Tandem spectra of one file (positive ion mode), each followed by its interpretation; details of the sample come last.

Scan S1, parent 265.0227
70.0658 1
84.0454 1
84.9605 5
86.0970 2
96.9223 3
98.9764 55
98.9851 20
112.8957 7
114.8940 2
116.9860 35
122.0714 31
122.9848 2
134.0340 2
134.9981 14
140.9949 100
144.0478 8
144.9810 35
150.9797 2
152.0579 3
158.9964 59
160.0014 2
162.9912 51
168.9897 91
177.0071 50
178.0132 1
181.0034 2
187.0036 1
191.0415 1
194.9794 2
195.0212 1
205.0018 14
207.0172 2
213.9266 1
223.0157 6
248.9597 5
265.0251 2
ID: Likely metal adduct ion. RT = 0.8 min

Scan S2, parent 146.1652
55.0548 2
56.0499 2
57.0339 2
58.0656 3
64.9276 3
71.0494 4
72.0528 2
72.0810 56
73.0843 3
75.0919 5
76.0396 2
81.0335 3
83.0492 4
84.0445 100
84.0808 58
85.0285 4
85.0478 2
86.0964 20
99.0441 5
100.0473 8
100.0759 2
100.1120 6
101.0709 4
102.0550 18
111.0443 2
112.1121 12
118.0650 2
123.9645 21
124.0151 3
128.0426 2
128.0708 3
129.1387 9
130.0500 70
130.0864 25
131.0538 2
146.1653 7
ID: Ion formula C7H20N3+; adduct and structure open. Much of the strong signal is not assigned to this ion. RT = 0.9 min

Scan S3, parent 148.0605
56.0499 14 C3H6N+
62.9296 3
64.9280 2
67.9357 4
69.0343 2
84.0444 100 C4H6NO+
84.0808 45
85.0293 4
85.0486 6
85.0847 4
88.9537 4
89.9408 4
90.9041 5
97.0087 4
99.0041 3
102.0550 27 C4H8NO2+
103.0549 3
104.0529 14
105.9630 38
107.9514 6
116.9662 7
121.0301 5
121.9662 20
122.0208 13
123.9646 16
123.9726 2
124.0165 2
125.9612 6
126.9737 5
130.0500 39 C5H8NO3+
130.0865 21
130.9667 7
131.0550 4
133.0319 9
144.9847 4
148.0625 4
ID: Likely glutamic acid, NC(CCC(=O)O)C(=O)O (C5H9NO4, [M+H]+). Class: Carboxylic acids and derivatives. RT = 1.0 min.
Chance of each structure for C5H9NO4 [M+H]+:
glutamic acid, NC(CCC(=O)O)C(=O)O, p=0.83
other, p=0.17

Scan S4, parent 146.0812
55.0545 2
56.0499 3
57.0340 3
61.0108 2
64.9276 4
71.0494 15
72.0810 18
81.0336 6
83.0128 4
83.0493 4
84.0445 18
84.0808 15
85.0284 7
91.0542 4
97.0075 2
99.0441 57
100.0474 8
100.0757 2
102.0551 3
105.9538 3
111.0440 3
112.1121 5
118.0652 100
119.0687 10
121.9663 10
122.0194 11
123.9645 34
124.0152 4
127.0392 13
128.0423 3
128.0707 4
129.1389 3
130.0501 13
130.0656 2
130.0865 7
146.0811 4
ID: Ion formula C6H12NO3+; adduct and structure open. A better scan would help confirm this. RT = 1.1 min

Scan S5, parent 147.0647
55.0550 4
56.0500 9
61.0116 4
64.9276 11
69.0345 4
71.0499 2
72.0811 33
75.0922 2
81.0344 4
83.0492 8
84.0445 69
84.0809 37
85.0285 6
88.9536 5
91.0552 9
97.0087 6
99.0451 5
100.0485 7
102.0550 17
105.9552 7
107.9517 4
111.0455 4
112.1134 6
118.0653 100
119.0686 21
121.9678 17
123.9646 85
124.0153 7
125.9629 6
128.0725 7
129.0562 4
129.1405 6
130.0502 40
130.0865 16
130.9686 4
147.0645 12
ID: Low-mass fragments fit 102.0550 C4H8NO2+, 85.0285 C4H5O2+, 84.0809 C5H10N+, 84.0445 C4H6NO+, 56.0500 C3H6N+. Often a marker: 84.0809 (lysine or pipecolate immonium), 84.0445 (glutamate or glutamine fragment); isomers are possible. RT = 1.2 min

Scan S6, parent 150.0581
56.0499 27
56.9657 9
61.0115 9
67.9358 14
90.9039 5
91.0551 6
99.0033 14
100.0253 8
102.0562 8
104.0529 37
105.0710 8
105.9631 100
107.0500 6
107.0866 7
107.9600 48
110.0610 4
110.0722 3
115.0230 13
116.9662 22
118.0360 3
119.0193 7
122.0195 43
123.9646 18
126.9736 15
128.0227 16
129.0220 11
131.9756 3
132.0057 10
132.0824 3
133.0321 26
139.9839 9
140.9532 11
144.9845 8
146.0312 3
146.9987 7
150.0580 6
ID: Ion formula C5H12NO2S+; adduct and structure open. May be an in-source fragment. Much of the strong signal is not assigned to this ion. RT = 1.2 min

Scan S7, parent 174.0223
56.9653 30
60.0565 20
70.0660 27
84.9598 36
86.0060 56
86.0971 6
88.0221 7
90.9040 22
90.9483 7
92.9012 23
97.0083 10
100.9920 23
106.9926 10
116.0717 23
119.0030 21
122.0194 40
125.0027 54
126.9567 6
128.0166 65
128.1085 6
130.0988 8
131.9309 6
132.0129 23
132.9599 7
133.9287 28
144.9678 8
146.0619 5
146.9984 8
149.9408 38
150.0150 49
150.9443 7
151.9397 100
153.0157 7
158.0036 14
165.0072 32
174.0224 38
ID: C6H8NO3S+; most likely C6H7NO3S as [M+H]+. No structure assigned. Much of the strong signal is not assigned to this ion. RT = 1.4 min

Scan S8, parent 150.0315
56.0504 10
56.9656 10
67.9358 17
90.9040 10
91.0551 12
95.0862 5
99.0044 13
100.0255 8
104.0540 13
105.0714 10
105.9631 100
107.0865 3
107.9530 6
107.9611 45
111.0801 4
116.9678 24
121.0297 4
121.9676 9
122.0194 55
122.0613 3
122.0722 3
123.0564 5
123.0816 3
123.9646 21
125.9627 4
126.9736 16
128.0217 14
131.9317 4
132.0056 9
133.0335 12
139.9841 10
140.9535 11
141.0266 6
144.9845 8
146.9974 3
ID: Low-mass fragments fit 56.0504 C3H6N+. RT = 1.4 min

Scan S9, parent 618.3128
60.0454 4
70.0658 6 C4H8N+
72.0817 29 C4H10N+
84.0451 8 C4H6NO+
86.0965 100 C5H12N+
102.0552 44 C4H8NO2+
112.8673 4
115.0515 6
118.0798 4
118.0878 29
129.1028 12 C6H13N2O+
169.0622 15 C10H7N3+•
172.0738 7
173.1302 10
175.1080 37 C7H15N2O3+
183.1160 22 C14H15+
187.0740 7
198.0895 10
199.0740 9
201.1268 27 C14H17O+
217.0839 10 C9H9N6O+
232.1323 5
238.0856 7 C15H12NO2+
271.1460 5 C16H19N2O2+
274.1068 5
283.1071 6 C16H15N2O3+
289.1552 6 C16H21N2O3+
312.1582 6
399.7152 5
618.3181 8
ID: C25H44N7O11+; most likely C25H43N7O11 as [M+H]+. No structure assigned. RT = 1.5 min

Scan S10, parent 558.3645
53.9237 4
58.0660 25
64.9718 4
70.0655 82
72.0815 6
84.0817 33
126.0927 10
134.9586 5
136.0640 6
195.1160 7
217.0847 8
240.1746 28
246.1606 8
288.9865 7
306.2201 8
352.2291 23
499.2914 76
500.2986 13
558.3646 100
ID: Neutral losses: C3H9N to 499.2914. Low-mass fragments fit 84.0817 C5H10N+, 72.0815 C4H10N+, 70.0655 C4H8N+, 58.0660 C3H8N+. Often a marker: 84.0817 (lysine or pipecolate immonium), 70.0655 (proline immonium); isomers are possible. RT = 1.5 min

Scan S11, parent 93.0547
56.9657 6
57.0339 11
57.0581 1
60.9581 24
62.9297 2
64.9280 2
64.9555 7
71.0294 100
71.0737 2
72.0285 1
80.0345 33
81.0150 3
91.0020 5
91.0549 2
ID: Ion formula C3H9O3+; adduct and structure open. Much of the strong signal is not assigned to this ion. RT = 1.6 min

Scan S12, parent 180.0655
79.0547 1
81.0707 1
92.0501 1
93.0704 1
94.0651 100 C6H8N+
95.0497 4
95.0686 10
105.0346 2
107.0499 1
107.0865 1
108.0448 2
110.0606 1
111.9685 11
120.0455 4
120.0535 2
121.0662 4
121.1023 2
123.0820 2
129.9808 5
134.0979 1
135.0814 1
136.0759 23 C8H10NO+
138.0551 13 C7H8NO2+
139.9648 1
139.9831 1
152.0722 2
154.0883 1
157.9939 3
162.0547 13 C9H8NO2+
162.0928 1
163.0765 2
164.0722 2
174.9869 4
176.9814 7
180.0656 52 C9H10NO3+ precursor
ID: Likely 4-Acetamidobenzoic acid, CC(=O)Nc1ccc(C(=O)O)cc1 (C9H9NO3, [M+H]+). RT = 1.7 min.
Chance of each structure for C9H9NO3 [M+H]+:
4-Acetamidobenzoic acid, CC(=O)Nc1ccc(C(=O)O)cc1, p=0.89
other, p=0.11

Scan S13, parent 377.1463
69.0343 7 C4H5O+
70.0654 50 C4H8N+
72.0817 19 C4H10N+
75.9302 3
84.0450 6 C4H6NO+
84.0817 17 C5H10N+
86.0966 35 C5H12N+
99.0447 5 C5H7O2+
110.0724 4
117.0552 5 C5H9O3+
120.0451 4 C7H6NO+
120.0819 9 C8H10N+
129.1039 19
157.0993 4
171.0798 4 C12H11O+
200.1856 5
243.0873 78
244.0922 14
319.1326 6
377.1460 100 C17H21N4O6+ precursor
ID: [M+H]+ of C17H20N4O6; best candidate, uncertain: Riboflavin, Cc1cc2nc3c(=O)[nH]c(=O)nc-3n(CC(O)C(O)C(O)CO)c2cc1C. RT = 1.8 min.
Chance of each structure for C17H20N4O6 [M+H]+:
Riboflavin, Cc1cc2nc3c(=O)[nH]c(=O)nc-3n(CC(O)C(O)C(O)CO)c2cc1C, p=0.70
Cc1cccc2c1nc1c(=O)n(C)c(=O)nc-1n2CC(O)C(O)C(O)CO, p=0.06
Cc1cc2nc3[nH]c(=O)n(CC(O)C(O)C(O)CO)c(=O)c3nc2cc1C, p=0.06
Cc1cc2nc(-c3nnco3)c(=O)n(CC(O)C(O)C(O)CO)c2cc1C, p=0.06
other, p=0.12

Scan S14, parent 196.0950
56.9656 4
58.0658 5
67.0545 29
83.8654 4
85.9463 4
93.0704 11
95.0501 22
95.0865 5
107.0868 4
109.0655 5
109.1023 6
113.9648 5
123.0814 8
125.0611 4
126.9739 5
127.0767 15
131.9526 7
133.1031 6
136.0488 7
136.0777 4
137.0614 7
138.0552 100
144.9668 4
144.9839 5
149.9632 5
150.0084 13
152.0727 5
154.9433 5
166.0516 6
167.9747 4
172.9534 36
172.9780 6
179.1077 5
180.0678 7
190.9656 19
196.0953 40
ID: Ion formula probably C8H15NNaO3+. Another ion of the same compound would help confirm this. RT = 1.8 min

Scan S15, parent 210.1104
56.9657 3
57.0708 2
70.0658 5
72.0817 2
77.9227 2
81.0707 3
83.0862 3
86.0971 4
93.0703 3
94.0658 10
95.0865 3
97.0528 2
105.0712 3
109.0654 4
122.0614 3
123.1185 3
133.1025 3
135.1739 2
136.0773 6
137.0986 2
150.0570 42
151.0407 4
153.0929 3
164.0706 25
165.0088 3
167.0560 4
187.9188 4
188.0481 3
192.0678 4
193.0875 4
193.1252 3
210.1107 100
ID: Low-mass fragments fit 95.0865 C7H11+, 86.0971 C5H12N+, 83.0862 C6H11+, 81.0707 C6H9+, 72.0817 C4H10N+, 70.0658 C4H8N+, 57.0708 C4H9+. RT = 1.8 min

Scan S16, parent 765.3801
60.0452 7 C2H6NO+
70.0660 16 C4H8N+
71.9586 3
72.0812 28 C4H10N+
83.8677 4
84.0452 5 C4H6NO+
86.0965 46 C5H12N+
97.8952 4
102.0557 7 C4H8NO2+
115.0515 4
118.0872 13 C5H12NO2+
120.0809 100 C8H10N+
121.0856 6
129.1033 4 C6H13N2O+
157.1181 4
175.1104 24 C10H13N3+•
189.0900 17
199.0752 5 C13H11O2+
201.1262 4
217.0854 21 C13H13O3+
221.2230 4
227.0664 4
232.1322 5
233.1687 52
234.1705 7
238.0838 5
243.1479 4
256.0950 5
261.1645 17 C20H21+
271.1425 5
274.1058 5
289.1556 7 C16H21N2O3+
313.1186 6
330.1833 4
505.2322 5 C24H33N4O8+
551.6469 4
ID: C34H53N8O12+; most likely C34H52N8O12 as [M+H]+. No structure assigned. RT = 1.9 min

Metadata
Organism or sample type: Mus musculus
Mass spectrometer: Q-Exactive
Preparation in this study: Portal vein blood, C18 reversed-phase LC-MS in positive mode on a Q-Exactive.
Material: portal vein blood
Treatment: air (control)
Latitude and longitude as deposited: 32.84 N, 117.26 W
Method: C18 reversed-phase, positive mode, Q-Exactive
Medium: high-fat diet
Time: 4 weeks
Genotype: LDLR knockout
Project: Mouse Blood Metabolites
